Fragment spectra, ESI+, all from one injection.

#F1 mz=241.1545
strong (>30%): 228.4268 86.0963 [C5H12N+] 82.0650 [C5H8N+] 81.6906 70.0650 [C4H8N+] 54.8167
C12H21N2O3+; most likely C12H20N2O3 as [M+H]+. No structure assigned. Class: Carboxylic acids and derivatives. (p = 0.72). RT = 1132 s Collision energy 50.

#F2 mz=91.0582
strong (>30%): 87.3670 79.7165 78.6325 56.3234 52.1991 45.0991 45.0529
The ion is C3H8NO2+. What was isolated is the M+1 isotope of that ion. RT = 1142 s Collision energy 50.

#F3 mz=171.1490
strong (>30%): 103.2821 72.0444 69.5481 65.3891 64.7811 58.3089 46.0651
The ion is C9H19N2O+. A better scan would help confirm this. Some main peaks are unassigned, so the spectrum may be mixed. RT = 1031 s Collision energy 50.

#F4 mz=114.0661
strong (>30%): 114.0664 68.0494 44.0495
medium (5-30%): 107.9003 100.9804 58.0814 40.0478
C4H8N3O+; most likely C4H7N3O as [M+H]+. No structure assigned. The spectrum may be mixed. RT = 1078 s Collision energy 50.

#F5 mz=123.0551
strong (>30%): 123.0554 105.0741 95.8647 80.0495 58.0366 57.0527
Best ion formula, uncertain: C6H7N2O+. Some main peaks are unassigned, so the spectrum may be mixed. The spectrum may be mixed. RT = 1179 s Collision energy 50.

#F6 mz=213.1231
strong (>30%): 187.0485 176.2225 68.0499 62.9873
Best ion formula, uncertain: C10H17N2O3+. Some main peaks are unassigned, so the spectrum may be mixed. RT = 1082 s Collision energy 50.

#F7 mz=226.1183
strong (>30%): 209.1271 125.0711 [C6H9N2O+] 84.0807 [C5H10N+] 70.0648 [C4H8N+]
medium (5-30%): 115.0865 [C5H11N2O+]
The ion is C10H16N3O3+. Another ion of the same compound would help confirm this. (p = 0.98) The spectrum may be mixed. RT = 1197 s Collision energy 50.

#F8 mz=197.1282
strong (>30%): 132.8478 124.3417 98.0600 [C5H8NO+ (loss of C5H9NO)] 92.7731 85.8424 70.0652 [C4H8N+] 65.6525
C10H17N2O2+; most likely C10H16N2O2 as [M+H]+. No structure assigned. (p = 0.79). RT = 1189 s Collision energy 50.

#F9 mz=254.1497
strong (>30%): 209.1296 195.1125 [C10H15N2O2+ (loss of C2H5NO)] 147.9231 125.0714 [C6H9N2O+] 70.0652 [C4H8N+]
medium (5-30%): 205.2572 194.1297
Best ion formula, uncertain: C12H20N3O3+. (p = 0.70). RT = 1130 s Collision energy 50.

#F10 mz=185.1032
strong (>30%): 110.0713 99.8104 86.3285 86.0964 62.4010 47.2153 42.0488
C7H13N4O2+; most likely C7H12N4O2 as [M+H]+. No structure assigned. Some main peaks are unassigned, so the spectrum may be mixed. RT = 1028 s Collision energy 50.

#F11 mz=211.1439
strong (>30%): 98.0602 [C5H8NO+] 72.0808 [C4H10N+] 70.0649 [C4H8N+]
medium (5-30%): 195.2670 161.7816 93.8160 92.2369 73.4163 56.3324
C11H19N2O2+; most likely C11H18N2O2 as [M+H]+. No structure assigned. Class: Carboxylic acids and derivatives. (p = 0.83). RT = 1129 s Collision energy 50.
Ranked candidates for C11H18N2O2 [M+H]+: Cyclo(proline-leucine), CC(C)CC1NC(=O)C2CCCN2C1=O (0.34); something else (0.66)

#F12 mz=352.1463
strong (>30%): 280.1618 [C15H20F2N3+ (loss of C2O3)] 243.0361 62.9947 57.8999 50.9450
Best ion formula, uncertain: C17H20F2N3O3+. (p = 0.60). RT = 1019 s Collision energy 50.
Ranked candidates for C17H19F2N3O3 [M+H]+: Lomefloxacin, CCn1cc(C(=O)O)c(=O)c2cc(F)c(N3CCNC(C)C3)c(F)c21 (0.43); something else (0.57)

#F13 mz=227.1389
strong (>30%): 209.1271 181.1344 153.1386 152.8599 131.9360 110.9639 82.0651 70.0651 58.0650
The ion is C11H19N2O3+. A better scan would help confirm this. RT = 1025 s Collision energy 50.

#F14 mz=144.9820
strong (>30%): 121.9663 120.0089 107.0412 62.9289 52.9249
Likely inorganic or metal-containing ion. (p = 0.65). RT = 1093 s Collision energy 50.

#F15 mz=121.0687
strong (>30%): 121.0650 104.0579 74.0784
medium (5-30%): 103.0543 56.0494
The ion is C4H10NO3+. What was isolated is the M+1 isotope of that ion. The spectrum may be mixed. RT = 1130 s Collision energy 50.

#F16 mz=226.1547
strong (>30%): 209.1286 [C11H17N2O2+ (loss of NH3)] 125.0710 [C6H9N2O+] 70.0651 [C4H8N+]
medium (5-30%): 216.3770
C11H20N3O2+; most likely C11H19N3O2 as [M+H]+. No structure assigned. (p = 0.80). RT = 1171 s Collision energy 50.
Ranked candidates for C11H19N3O2 [M+H]+: NCCCCC1NC(=O)C2CCCN2C1=O (0.30); something else (0.70)

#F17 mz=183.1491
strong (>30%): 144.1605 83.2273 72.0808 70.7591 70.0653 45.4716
C10H19N2O+; most likely C10H18N2O as [M+H]+. No structure assigned. Some main peaks are unassigned, so the spectrum may be mixed. The spectrum may be mixed. RT = 1091 s Collision energy 50.

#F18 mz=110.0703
strong (>30%): 110.0710 [C5H8N3+ precursor] 83.0604 [C4H7N2+ (loss of HCN)]
medium (5-30%): 93.0448 [C5H5N2+ (loss of NH3)] 56.0494 [C3H6N+ (loss of C2H2N2)]
C5H8N3+; most likely C5H7N3 as [M+H]+. No structure assigned. (p = 0.90) The spectrum may be mixed. RT = 998 s Collision energy 50.
Ranked candidates for C5H7N3 [M+H]+: 3,4-diaminopyridine, N=c1cc[nH]cc1N (0.08); 2,3-Diaminopyridine, Nc1cccnc1N (0.06); something else (0.86)

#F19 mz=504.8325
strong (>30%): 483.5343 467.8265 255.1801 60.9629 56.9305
Likely inorganic or metal-containing ion. (p = 0.65). RT = 1107 s Collision energy 50.

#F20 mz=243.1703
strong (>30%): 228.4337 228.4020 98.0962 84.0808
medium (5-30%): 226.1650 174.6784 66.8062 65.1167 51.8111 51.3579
Best ion formula, uncertain: C12H23N2O3+. Some main peaks are unassigned, so the spectrum may be mixed. The spectrum may be mixed. RT = 1079 s Collision energy 50.

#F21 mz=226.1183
strong (>30%): 209.1284 125.0709 [C6H9N2O+] 70.0648 [C4H8N+]
medium (5-30%): 84.0807 [C5H10N+] 56.0402
The ion is C10H16N3O3+. Another ion of the same compound would help confirm this. (p = 0.98) The spectrum may be mixed. RT = 1129 s Collision energy 50.

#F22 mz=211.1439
strong (>30%): 98.0600 [C5H8NO+] 70.0651 [C4H8N+]
medium (5-30%): 177.4074 172.4859 82.7343 54.8475
C11H19N2O2+; most likely C11H18N2O2 as [M+H]+. No structure assigned. Class: Carboxylic acids and derivatives. A better scan would help confirm this. (p = 0.78). RT = 1177 s Collision energy 50.
Ranked candidates for C11H18N2O2 [M+H]+: Cyclo(proline-leucine), CC(C)CC1NC(=O)C2CCCN2C1=O (0.33); something else (0.67)

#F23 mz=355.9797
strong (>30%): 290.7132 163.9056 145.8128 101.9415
Likely inorganic or metal-containing ion. (p = 0.65). RT = 1006 s Collision energy 50.

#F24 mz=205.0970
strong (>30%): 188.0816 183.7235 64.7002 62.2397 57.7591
The ion is C11H13N2O2+. A better scan would help confirm this. Some main peaks are unassigned, so the spectrum may be mixed. RT = 1159 s Collision energy 50.

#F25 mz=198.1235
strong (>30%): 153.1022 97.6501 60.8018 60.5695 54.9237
The ion is C9H16N3O2+. A better scan would help confirm this. Some main peaks are unassigned, so the spectrum may be mixed. RT = 1125 s Collision energy 50.

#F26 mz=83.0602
strong (>30%): 83.0603 [C4H7N2+ precursor] 42.0338 [C2H4N+ (loss of C2H3N)]
medium (5-30%): 72.0408 42.4413 40.4632
The ion is C4H7N2+. A better scan would help confirm this. (p = 0.98). RT = 1198 s Collision energy 50.

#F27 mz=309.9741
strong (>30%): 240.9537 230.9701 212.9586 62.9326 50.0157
Likely inorganic or metal-containing ion. (p = 0.65). RT = 1004 s Collision energy 50.

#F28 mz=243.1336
strong (>30%): 98.0964 [C6H12N+] 84.0805 [C5H10N+]
medium (5-30%): 198.2354 98.0606 [C5H8NO+] 84.0443 [C4H6NO+] 70.0416
Best ion formula, uncertain: C11H19N2O4+. (p = 0.88). RT = 1104 s Collision energy 50.

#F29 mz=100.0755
strong (>30%): 100.0756 [C5H10NO+ precursor]
medium (5-30%): 56.0495 [C3H6N+ (loss of C2H4O)]
weak (<5%): 95.7442 82.0644 [C5H8N+ (loss of H2O)] 63.5274 44.2416
The ion is C5H10NO+. (p = 1.00). RT = 1192 s Collision energy 50.

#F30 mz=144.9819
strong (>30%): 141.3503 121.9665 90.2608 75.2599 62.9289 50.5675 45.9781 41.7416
Likely inorganic or metal-containing ion. A better scan would help confirm this. (p = 0.78). RT = 1191 s Collision energy 50.

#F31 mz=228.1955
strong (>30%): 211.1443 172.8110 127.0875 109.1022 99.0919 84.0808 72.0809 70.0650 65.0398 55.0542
C13H26NO2+; most likely C13H25NO2 as [M+H]+. No structure assigned. The spectrum may be mixed. RT = 1182 s Collision energy 50.

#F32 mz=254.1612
strong (>30%): 195.1134 [C10H15N2O2+ (loss of CH5N3)] 125.0709 [C6H9N2O+] 108.0649 70.0652 [C4H8N+] 67.0454
Best ion formula, uncertain: C11H20N5O2+. The call may need more than this one scan. (p = 0.65). RT = 1119 s Collision energy 50.
Ranked candidates for C11H19N5O2 [M+H]+: Verpacamide A, NC(N)=NCCCC1NC(=O)C2CCCN2C1=O (0.41); something else (0.59)

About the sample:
Instrument: Thermo Orbitrap Exploris 240
This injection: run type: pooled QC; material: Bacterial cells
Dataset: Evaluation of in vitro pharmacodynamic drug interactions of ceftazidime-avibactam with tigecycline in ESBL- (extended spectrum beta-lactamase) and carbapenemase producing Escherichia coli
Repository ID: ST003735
